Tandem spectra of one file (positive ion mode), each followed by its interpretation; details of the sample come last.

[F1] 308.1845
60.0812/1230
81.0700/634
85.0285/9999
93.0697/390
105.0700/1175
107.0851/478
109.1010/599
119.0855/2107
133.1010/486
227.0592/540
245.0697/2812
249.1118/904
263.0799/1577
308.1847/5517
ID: A weak lead: CAR 10:4, C17H25NO4, [M+H]+. Estimated probability 0.69. Observed at 3.2 min.
Fragment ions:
  m/z 60.0812 C3H10N+
  m/z 81.0700 C6H9+
  m/z 85.0285 C4H5O2+
  m/z 105.0700 C8H9+
  m/z 107.0851 C8H11+
  m/z 109.1010 C8H13+
  m/z 119.0855 C9H11+
  m/z 133.1010 C10H13+
  m/z 249.1118 C14H17O4+ (loss of C3H9N)
  m/z 308.1847 C17H26NO4+ (precursor)

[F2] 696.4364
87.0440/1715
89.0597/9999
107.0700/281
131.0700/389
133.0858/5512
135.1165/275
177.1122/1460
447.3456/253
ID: [M+NH4]+ of C30H62O16, probably HO-PEG15-OH, OCCOCCOCCOCCOCCOCCOCCOCCOCCOCCOCCOCCOCCOCCOCCO. Likely class: Organooxygen compounds. Estimated probability 0.89. Observed at 3.2 min.
Fragment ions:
  m/z 87.0440 C4H7O2+
  m/z 89.0597 C4H9O2+ (*CCOCCO)
  m/z 133.0858 C6H13O3+ (*CCOCCOCCO)
  m/z 177.1122 C8H17O4+ (*CCOCCOCCOCCO)
Structure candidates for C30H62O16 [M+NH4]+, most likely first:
  HO-PEG15-OH, OCCOCCOCCOCCOCCOCCOCCOCCOCCOCCOCCOCCOCCOCCOCCO 0.89
  none of these 0.11

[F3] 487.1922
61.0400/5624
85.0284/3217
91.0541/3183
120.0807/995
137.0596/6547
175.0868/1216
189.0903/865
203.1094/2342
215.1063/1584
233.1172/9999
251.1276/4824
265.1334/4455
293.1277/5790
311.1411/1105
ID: Low-mass fragments fit 120.0807 C8H10N+, 91.0541 C7H7+, 85.0284 C4H5O2+. Commonly read as 91.0541 (benzyl or tropylium), though other structures fit. Observed at 3.3 min.

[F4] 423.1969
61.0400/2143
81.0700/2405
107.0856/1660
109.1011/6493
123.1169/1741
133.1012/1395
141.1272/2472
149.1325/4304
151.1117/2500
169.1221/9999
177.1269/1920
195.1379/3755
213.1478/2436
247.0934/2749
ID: Low-mass fragments fit 169.1221 C10H17O2+, 151.1117 C10H15O+, 149.1325 C11H17+, 141.1272 C9H17O+, 133.1012 C10H13+, 123.1169 C9H15+, 109.1011 C8H13+, 107.0856 C8H11+, 81.0700 C6H9+. Observed at 3.3 min.

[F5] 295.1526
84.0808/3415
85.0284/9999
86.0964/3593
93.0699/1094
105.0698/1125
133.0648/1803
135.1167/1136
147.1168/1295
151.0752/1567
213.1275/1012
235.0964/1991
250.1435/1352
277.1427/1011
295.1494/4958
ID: Mass differences fit H2O to 277.1427. Low-mass fragments fit 147.1168 C11H15+, 135.1167 C10H15+, 105.0698 C8H9+, 93.0699 C7H9+, 86.0964 C5H12N+, 85.0284 C4H5O2+, 84.0808 C5H10N+. Commonly read as 86.0964 (leucine or isoleucine immonium), 84.0808 (lysine or pipecolate immonium), though other structures fit. Observed at 3.3 min.

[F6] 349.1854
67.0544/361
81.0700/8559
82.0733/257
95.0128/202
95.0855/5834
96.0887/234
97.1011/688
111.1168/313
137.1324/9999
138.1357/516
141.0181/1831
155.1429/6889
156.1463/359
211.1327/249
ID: Ion C16H29O8+, likely [M+H]+ of C16H28O8; structure open. Estimated probability 0.86. Observed at 3.3 min.
Fragment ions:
  m/z 81.0700 C6H9+
  m/z 95.0855 C7H11+
  m/z 97.1011 C7H13+
  m/z 137.1324 C10H17+
  m/z 141.0181 C6H5O4+
  m/z 155.1429 C10H19O+

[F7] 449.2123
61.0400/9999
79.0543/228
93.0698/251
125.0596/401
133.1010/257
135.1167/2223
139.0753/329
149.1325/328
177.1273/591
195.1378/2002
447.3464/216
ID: Best ion formula, uncertain: C19H33N2O10+. Another ion of the same compound would help confirm this. Estimated probability 0.71. Observed at 3.3 min.
Fragment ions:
  m/z 125.0596 C7H9O2+
  m/z 135.1167 C10H15+
  m/z 177.1273 C12H17O+
  m/z 195.1378 C12H19O2+

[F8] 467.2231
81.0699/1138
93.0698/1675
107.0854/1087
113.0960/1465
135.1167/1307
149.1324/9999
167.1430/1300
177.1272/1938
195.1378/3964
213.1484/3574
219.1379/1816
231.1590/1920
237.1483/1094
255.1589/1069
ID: Best ion formula, uncertain: C19H35N2O11+. Estimated probability 0.77. Observed at 3.3 min.
Fragment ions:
  m/z 81.0699 C6H9+
  m/z 93.0698 C7H9+
  m/z 107.0854 C8H11+
  m/z 113.0960 C7H13O+
  m/z 135.1167 C10H15+
  m/z 149.1324 C11H17+
  m/z 167.1430 C11H19O+
  m/z 177.1272 C12H17O+
  m/z 195.1378 C12H19O2+
  m/z 213.1484 C12H21O3+
  m/z 219.1379 C14H19O2+
  m/z 231.1590 C12H23O4+
  m/z 237.1483 C14H21O3+
  m/z 255.1589 C14H23O4+

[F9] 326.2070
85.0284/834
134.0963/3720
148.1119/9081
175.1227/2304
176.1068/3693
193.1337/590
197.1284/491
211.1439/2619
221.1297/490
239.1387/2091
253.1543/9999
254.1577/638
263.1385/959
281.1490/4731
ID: Best ion formula, uncertain: C16H28N3O4+. Estimated probability 0.59. Observed at 3.3 min.
Fragment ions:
  m/z 85.0284 C4H5O2+
  m/z 134.0963 C9H12N+
  m/z 148.1119 C10H14N+
  m/z 175.1227 C11H15N2+
  m/z 176.1068 C11H14NO+
  m/z 193.1337 C11H17N2O+
  m/z 197.1284 C10H17N2O2+
  m/z 211.1439 C11H19N2O2+
  m/z 239.1387 C12H19N2O3+ (loss of C4H9NO)
  m/z 253.1543 C13H21N2O3+ (loss of C3H7NO)
  m/z 263.1385 C14H19N2O3+ (loss of C2H9NO)
  m/z 281.1490 C14H21N2O4+ (loss of C2H7N)

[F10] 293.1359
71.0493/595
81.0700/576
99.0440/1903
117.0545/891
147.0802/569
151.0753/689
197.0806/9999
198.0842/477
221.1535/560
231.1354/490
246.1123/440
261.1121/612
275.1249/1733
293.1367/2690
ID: Best ion formula, uncertain: C14H22NaO5+. Another ion of the same compound would help confirm this. Estimated probability 0.65. Observed at 3.4 min.
Fragment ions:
  m/z 71.0493 C4H7O+
  m/z 81.0700 C6H9+
  m/z 99.0440 C5H7O2+
  m/z 117.0545 C5H9O3+
  m/z 147.0802 C10H11O+
  m/z 151.0753 C9H11O2+
  m/z 197.0806 C10H13O4+ (loss of C4H9NaO)
  m/z 231.1354 C13H20NaO2+ (loss of CH2O3)
  m/z 275.1249 C14H20NaO4+ (loss of H2O)
  m/z 293.1367 C14H22NaO5+ (precursor)

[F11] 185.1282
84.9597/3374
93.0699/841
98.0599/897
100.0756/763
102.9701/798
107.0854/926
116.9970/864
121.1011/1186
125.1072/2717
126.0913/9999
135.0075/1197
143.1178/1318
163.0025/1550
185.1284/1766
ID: Ion C9H17N2O2+, likely [M+H]+ of C9H16N2O2; structure open. Estimated probability 0.75. Observed at 3.4 min.
Fragment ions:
  m/z 93.0699 C7H9+ (loss of C2H8N2O2)
  m/z 98.0599 C5H8NO+ (loss of C4H9NO)
  m/z 100.0756 C5H10NO+ (loss of C4H7NO)
  m/z 107.0854 C8H11+ (loss of CH6N2O2)
  m/z 125.1072 C7H13N2+ (loss of C2H4O2)
  m/z 126.0913 C7H12NO+ (loss of C2H5NO)
  m/z 143.1178 C7H15N2O+ (loss of C2H2O)
  m/z 185.1284 C9H17N2O2+ (precursor)
Structure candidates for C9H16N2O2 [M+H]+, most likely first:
  N-[3-(2-oxopyrrolidin-1-yl)propyl]acetamide, CC(=O)NCCCN1CCCC1=O 0.46
  none of these 0.54

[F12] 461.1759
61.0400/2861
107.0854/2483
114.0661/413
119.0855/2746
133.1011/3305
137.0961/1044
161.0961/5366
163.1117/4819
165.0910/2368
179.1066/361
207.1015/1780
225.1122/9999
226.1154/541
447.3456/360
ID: Formula candidates: C19H29N2O11+ (score 0.84, explains 95%). The first would be C19H28N2O11 as [M+H]+. If C19H29N2O11+: main product ions: 225.1122 C12H17O4+, 207.1015 C12H15O3+, 165.0910 C10H13O2+, 163.1117 C11H15O+, 161.0961 C11H13O+, 137.0961 C9H13O+, 133.1011 C10H13+, 119.0855 C9H11+, 107.0854 C8H11+. Observed at 3.4 min.

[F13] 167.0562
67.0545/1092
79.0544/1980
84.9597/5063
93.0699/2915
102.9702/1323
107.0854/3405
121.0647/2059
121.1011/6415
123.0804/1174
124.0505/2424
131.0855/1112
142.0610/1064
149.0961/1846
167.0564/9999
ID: Ion C6H7N4O2+, likely [M+H]+ of C6H6N4O2; structure open. Some main peaks are unassigned, so the spectrum may be mixed. Observed at 3.4 min.

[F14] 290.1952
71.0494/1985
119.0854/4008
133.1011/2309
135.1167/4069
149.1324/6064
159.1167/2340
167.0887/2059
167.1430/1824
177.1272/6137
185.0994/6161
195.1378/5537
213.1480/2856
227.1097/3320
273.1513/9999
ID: Low-mass fragments fit 167.1430 C11H19O+, 159.1167 C12H15+, 149.1324 C11H17+, 135.1167 C10H15+, 133.1011 C10H13+, 119.0854 C9H11+, 71.0494 C4H7O+. Observed at 3.4 min.

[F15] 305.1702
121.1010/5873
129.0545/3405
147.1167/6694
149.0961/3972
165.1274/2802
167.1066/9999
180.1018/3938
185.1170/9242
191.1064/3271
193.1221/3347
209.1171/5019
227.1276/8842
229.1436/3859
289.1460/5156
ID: Formula candidates: C13H25N2O6+ (score 0.54, explains 84%). The first would be C13H24N2O6 as [M+H]+. If C13H25N2O6+: fragment formulas: 229.1436 C12H21O4+, 227.1276 C12H19O4+, 209.1171 C12H17O3+, 193.1221 C12H17O2+, 191.1064 C12H15O2+, 185.1170 C10H17O3+, 180.1018 C10H14NO2+, 167.1066 C10H15O2+, 165.1274 C11H17O+, 149.0961 C10H13O+, 147.1167 C11H15+, 129.0545 C6H9O3+, 121.1010 C9H13+. Observed at 3.4 min.

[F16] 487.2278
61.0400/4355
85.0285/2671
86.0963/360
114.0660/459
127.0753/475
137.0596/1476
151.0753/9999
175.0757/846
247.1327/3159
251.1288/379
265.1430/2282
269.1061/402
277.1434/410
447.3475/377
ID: Best ion formula, uncertain: C22H35N2O10+. Another ion of the same compound would help confirm this. Estimated probability 0.52. Observed at 3.4 min.
Fragment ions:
  m/z 85.0285 C4H5O2+
  m/z 127.0753 C7H11O2+
  m/z 137.0596 C8H9O2+
  m/z 151.0753 C9H11O2+
  m/z 175.0757 C11H11O2+
  m/z 247.1327 C15H19O3+
  m/z 265.1430 C15H21O4+
  m/z 277.1434 C16H21O4+

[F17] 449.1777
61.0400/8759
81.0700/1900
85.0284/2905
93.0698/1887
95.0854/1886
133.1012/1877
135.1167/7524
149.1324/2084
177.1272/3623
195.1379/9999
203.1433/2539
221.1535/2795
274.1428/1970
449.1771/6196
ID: Best ion formula, uncertain: C21H30NaO9+. Another ion of the same compound would help confirm this. Estimated probability 0.79. Observed at 3.4 min.
Fragment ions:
  m/z 81.0700 C6H9+
  m/z 85.0284 C4H5O2+
  m/z 93.0698 C7H9+
  m/z 95.0854 C7H11+
  m/z 133.1012 C10H13+
  m/z 135.1167 C10H15+
  m/z 149.1324 C11H17+
  m/z 177.1272 C12H17O+
  m/z 195.1379 C12H19O2+
  m/z 203.1433 C14H19O+
  m/z 221.1535 C14H21O2+
  m/z 449.1771 C21H30NaO9+ (precursor)

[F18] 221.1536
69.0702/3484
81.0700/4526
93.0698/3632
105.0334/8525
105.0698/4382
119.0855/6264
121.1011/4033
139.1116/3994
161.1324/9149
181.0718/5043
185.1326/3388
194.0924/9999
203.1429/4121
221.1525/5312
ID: Ion formula C14H21O2+; adduct and structure open. Estimated probability 1.00. Observed at 3.4 min.
Fragment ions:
  m/z 69.0702 C5H9+
  m/z 81.0700 C6H9+
  m/z 93.0698 C7H9+
  m/z 105.0334 C7H5O+
  m/z 105.0698 C8H9+
  m/z 119.0855 C9H11+
  m/z 121.1011 C9H13+
  m/z 139.1116 C9H15O+ (loss of C5H6O)
  m/z 161.1324 C12H17+ (loss of C2H4O2)
  m/z 185.1326 C14H17+ (loss of 2 H2O)
  m/z 203.1429 C14H19O+ (loss of H2O)
  m/z 221.1525 C14H21O2+ (precursor)

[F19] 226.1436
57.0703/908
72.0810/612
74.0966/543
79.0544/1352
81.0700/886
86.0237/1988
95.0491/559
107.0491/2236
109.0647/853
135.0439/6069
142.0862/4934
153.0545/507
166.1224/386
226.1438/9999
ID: Ion formula C12H20NO3+; adduct and structure open. Estimated probability 0.99. Observed at 3.4 min.
Fragment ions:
  m/z 57.0703 C4H9+
  m/z 72.0810 C4H10N+
  m/z 74.0966 C4H12N+
  m/z 79.0544 C6H7+
  m/z 81.0700 C6H9+
  m/z 86.0237 C3H4NO2+
  m/z 95.0491 C6H7O+
  m/z 107.0491 C7H7O+
  m/z 109.0647 C7H9O+
  m/z 142.0862 C7H12NO2+ (loss of C5H8O)
  m/z 153.0545 C8H9O3+ (loss of C4H11N)
  m/z 166.1224 C10H16NO+ (loss of C2H4O2)
  m/z 226.1438 C12H20NO3+ (precursor)

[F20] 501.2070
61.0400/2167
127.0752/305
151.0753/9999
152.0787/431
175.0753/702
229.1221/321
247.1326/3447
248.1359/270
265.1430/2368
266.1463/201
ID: Formula candidates: C22H33N2O11+ (score 0.55, explains 98%). If C22H33N2O11+: assigned ions: 265.1430 C15H21O4+, 247.1326 C15H19O3+, 175.0753 C11H11O2+, 151.0753 C9H11O2+. Observed at 3.5 min.

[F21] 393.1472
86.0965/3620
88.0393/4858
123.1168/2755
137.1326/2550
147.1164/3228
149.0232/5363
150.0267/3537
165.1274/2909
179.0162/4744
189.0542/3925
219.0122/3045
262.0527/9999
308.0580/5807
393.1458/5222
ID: Ion C19H25N2O5S+, likely [M+H]+ of C19H24N2O5S; structure open. A better scan would help confirm this. Estimated probability 0.75. Observed at 3.5 min.
Fragment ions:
  m/z 86.0965 C5H12N+
  m/z 88.0393 C3H6NO2+
  m/z 123.1168 C9H15+
  m/z 137.1326 C10H17+
  m/z 147.1164 C11H15+
  m/z 149.0232 C8H5O3+
  m/z 165.1274 C11H17O+
  m/z 179.0162 C9H7O2S+
  m/z 189.0542 C11H9O3+
  m/z 262.0527 C13H12NO3S+
  m/z 308.0580 C14H14NO5S+ (loss of C5H11N)
  m/z 393.1458 C19H25N2O5S+ (precursor)

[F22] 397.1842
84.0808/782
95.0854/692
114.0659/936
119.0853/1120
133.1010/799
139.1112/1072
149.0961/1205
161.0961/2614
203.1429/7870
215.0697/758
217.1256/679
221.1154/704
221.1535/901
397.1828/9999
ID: Mass differences fit C6H8O6 to 221.1535. Low-mass fragments fit 149.0961 C10H13O+, 139.1112 C9H15O+, 133.1010 C10H13+, 119.0853 C9H11+, 114.0659 C4H8N3O+, 95.0854 C7H11+, 84.0808 C5H10N+. Observed at 3.5 min.

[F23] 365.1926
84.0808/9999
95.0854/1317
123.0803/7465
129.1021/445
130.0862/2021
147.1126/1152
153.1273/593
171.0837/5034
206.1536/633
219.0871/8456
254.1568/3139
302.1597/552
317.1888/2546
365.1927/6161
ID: Ion C16H33N2O3S2+, likely [M+H]+ of C16H32N2O3S2; structure open. Likely class: Carboxylic acids and derivatives. Estimated probability 0.78. Observed at 3.5 min.
Fragment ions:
  m/z 84.0808 C5H10N+
  m/z 95.0854 C7H11+
  m/z 123.0803 C8H11O+
  m/z 129.1021 C6H13N2O+
  m/z 130.0862 C6H12NO2+
  m/z 147.1126 C6H15N2O2+
  m/z 153.1273 C10H17O+
  m/z 171.0837 C9H15OS+
  m/z 206.1536 C13H20NO+
  m/z 219.0871 C10H19OS2+
  m/z 254.1568 C14H24NOS+
  m/z 302.1597 C15H28NOS2+ (loss of CH5NO2)
  m/z 317.1888 C15H29N2O3S+ (loss of CH4S)
  m/z 365.1927 C16H33N2O3S2+ (precursor)
Structure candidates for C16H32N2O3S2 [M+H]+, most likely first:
  CSCCC(CCCCC(=O)NCCCCC(N)C(=O)O)SC (in silico) 0.18
  none of these 0.82

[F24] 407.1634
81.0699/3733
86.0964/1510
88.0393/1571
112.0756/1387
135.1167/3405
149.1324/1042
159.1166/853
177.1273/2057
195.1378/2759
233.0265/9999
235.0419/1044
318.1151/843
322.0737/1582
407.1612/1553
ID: Ion C20H27N2O5S+, likely [M+H]+ of C20H26N2O5S; structure open. Likely class: Carboxylic acids and derivatives. A better scan would help confirm this. Estimated probability 0.90. Observed at 3.5 min.
Fragment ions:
  m/z 81.0699 C6H9+
  m/z 86.0964 C5H12N+
  m/z 88.0393 C3H6NO2+
  m/z 112.0756 C6H10NO+
  m/z 135.1167 C10H15+
  m/z 149.1324 C11H17+
  m/z 159.1166 C12H15+
  m/z 177.1273 C12H17O+
  m/z 195.1378 C12H19O2+
  m/z 233.0265 C12H9O3S+
  m/z 235.0419 C12H11O3S+
  m/z 318.1151 C17H20NO3S+ (loss of C3H7NO2)
  m/z 322.0737 C15H16NO5S+ (loss of C5H11N)
  m/z 407.1612 C20H27N2O5S+ (precursor)

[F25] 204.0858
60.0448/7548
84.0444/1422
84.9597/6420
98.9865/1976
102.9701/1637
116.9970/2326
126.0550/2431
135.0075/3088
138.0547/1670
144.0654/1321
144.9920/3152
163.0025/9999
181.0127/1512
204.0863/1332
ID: Best ion formula, uncertain: C8H14NO5+. Some main peaks are unassigned, so the spectrum may be mixed. Observed at 3.5 min.

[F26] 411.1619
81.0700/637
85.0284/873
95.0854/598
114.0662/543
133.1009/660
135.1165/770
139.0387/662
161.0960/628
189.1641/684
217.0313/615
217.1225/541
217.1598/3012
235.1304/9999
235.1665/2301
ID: Ion C18H28NaO9+, likely [M+Na]+ of C18H28O9; structure open. Estimated probability 0.89. Observed at 3.5 min.
Fragment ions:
  m/z 81.0700 C6H9+
  m/z 85.0284 C4H5O2+
  m/z 95.0854 C7H11+
  m/z 133.1009 C10H13+
  m/z 135.1165 C10H15+
  m/z 139.0387 C7H7O3+
  m/z 161.0960 C11H13O+
  m/z 189.1641 C14H21+
  m/z 217.0313 C6H10NaO7+
  m/z 217.1225 C14H17O2+
  m/z 235.1304 C12H20NaO3+
  m/z 235.1665 C13H24NaO2+

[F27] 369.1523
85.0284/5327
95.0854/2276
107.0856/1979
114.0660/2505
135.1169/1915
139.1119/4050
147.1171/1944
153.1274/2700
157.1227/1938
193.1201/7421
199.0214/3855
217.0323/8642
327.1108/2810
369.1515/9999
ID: Ion C16H26NaO8+, likely [M+Na]+ of C16H26O8; structure open. Estimated probability 0.89. Observed at 3.5 min.
Fragment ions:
  m/z 85.0284 C4H5O2+
  m/z 95.0854 C7H11+
  m/z 107.0856 C8H11+
  m/z 135.1169 C10H15+
  m/z 139.1119 C9H15O+
  m/z 147.1171 C11H15+
  m/z 153.1274 C10H17O+
  m/z 157.1227 C9H17O2+
  m/z 193.1201 C10H18NaO2+
  m/z 199.0214 C6H8NaO6+
  m/z 217.0323 C6H10NaO7+
  m/z 369.1515 C16H26NaO8+ (precursor)

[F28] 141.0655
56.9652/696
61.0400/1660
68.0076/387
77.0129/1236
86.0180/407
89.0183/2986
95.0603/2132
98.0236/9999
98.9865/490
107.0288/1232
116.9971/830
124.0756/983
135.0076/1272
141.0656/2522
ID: Ion C6H9N2O2+, likely [M+H]+ of C6H8N2O2; structure open. Estimated probability 0.73. Observed at 3.5 min.
Fragment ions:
  m/z 77.0129 C4HN2+ (loss of C2H8O2)
  m/z 95.0603 C5H7N2+ (loss of CH2O2)
  m/z 98.0236 C4H4NO2+ (loss of C2H5N)
  m/z 141.0656 C6H9N2O2+ (precursor)

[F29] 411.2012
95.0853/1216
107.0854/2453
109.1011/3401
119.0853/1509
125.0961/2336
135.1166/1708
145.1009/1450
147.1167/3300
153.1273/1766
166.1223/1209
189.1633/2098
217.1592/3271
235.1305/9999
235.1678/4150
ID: Best ion formula, uncertain: C21H31O8+. Estimated probability 0.56. Observed at 3.6 min.
Fragment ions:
  m/z 95.0853 C7H11+
  m/z 107.0854 C8H11+
  m/z 109.1011 C8H13+
  m/z 119.0853 C9H11+
  m/z 125.0961 C8H13O+
  m/z 135.1166 C10H15+
  m/z 145.1009 C11H13+
  m/z 147.1167 C11H15+
  m/z 153.1273 C10H17O+
  m/z 189.1633 C14H21+
  m/z 217.1592 C15H21O+

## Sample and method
Source: Homo sapiens
MS platform: Q Exactive
This injection: clinical group: type 1 diabetes, overweight; method: C18 RP-UHPLC, positive mode, Q Exactive; material: urine
Project: IIN - Seed Urine Data
MassIVE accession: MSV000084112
